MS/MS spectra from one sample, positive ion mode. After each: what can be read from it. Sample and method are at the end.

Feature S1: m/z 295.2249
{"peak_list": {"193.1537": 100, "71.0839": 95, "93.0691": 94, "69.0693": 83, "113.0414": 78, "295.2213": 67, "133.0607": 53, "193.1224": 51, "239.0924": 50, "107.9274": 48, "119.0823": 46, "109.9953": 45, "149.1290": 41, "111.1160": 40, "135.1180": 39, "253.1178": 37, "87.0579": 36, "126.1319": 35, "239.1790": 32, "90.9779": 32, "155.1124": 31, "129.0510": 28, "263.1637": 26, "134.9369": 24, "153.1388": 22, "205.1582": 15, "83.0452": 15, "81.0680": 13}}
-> Ion formula probably C16H32NaO3+. This ion alone may not settle the call. RT = 1010 s.
Peaks: 69.0693 = C5H9+; 71.0839 = C5H11+; 83.0452 = C3H8NaO+; 93.0691 = C7H9+; 111.1160 = C8H15+; 129.0510 = C4H10NaO3+; 135.1180 = C10H15+; 193.1537 = C11H22NaO+; 295.2213 = precursor

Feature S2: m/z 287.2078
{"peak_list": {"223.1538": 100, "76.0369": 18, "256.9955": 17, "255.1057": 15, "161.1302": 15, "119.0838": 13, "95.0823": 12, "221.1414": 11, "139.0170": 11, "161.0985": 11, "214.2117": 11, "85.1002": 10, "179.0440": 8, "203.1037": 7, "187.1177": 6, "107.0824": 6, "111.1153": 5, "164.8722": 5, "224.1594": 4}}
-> Ranked ion formulas (unconfirmed): C13H27N4O3+, score 0.22. RT = 1009 s

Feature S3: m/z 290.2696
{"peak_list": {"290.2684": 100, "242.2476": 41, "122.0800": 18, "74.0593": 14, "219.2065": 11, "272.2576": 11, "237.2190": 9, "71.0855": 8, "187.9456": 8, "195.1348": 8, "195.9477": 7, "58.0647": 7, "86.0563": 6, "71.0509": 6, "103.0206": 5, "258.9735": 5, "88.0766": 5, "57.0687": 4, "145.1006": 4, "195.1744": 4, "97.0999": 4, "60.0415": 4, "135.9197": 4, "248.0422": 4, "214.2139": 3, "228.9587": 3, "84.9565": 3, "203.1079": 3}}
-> Ion formula probably C16H36NO3+. RT = 1010 s.
Peaks: 57.0687 = C4H9+; 58.0647 = C3H8N+; 71.0855 = C5H11+; 74.0593 = C3H8NO+; 88.0766 = C4H10NO+; 97.0999 = C7H13+; 122.0800 = C4H12NO3+; 195.1744 = C13H23O+ loss of C3H13NO2; 214.2139 = C13H28NO+ loss of C3H8O2; 237.2190 = C16H29O+ loss of 2 H2O + NH3; 242.2476 = C15H32NO+ loss of CH4O2; 272.2576 = C16H34NO2+ loss of H2O; 290.2684 = precursor

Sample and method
Species: Mus musculus
Instrument: 6545 Q-TOF LC/MS
Run details: material: bronchoalveolar lavage fluid; extract: chloroform-methanol-water (1:3:1); treatment: ARDS, LPS; health: ARDS; latitude and longitude as deposited: 40.00 N, 83.02 W
Project: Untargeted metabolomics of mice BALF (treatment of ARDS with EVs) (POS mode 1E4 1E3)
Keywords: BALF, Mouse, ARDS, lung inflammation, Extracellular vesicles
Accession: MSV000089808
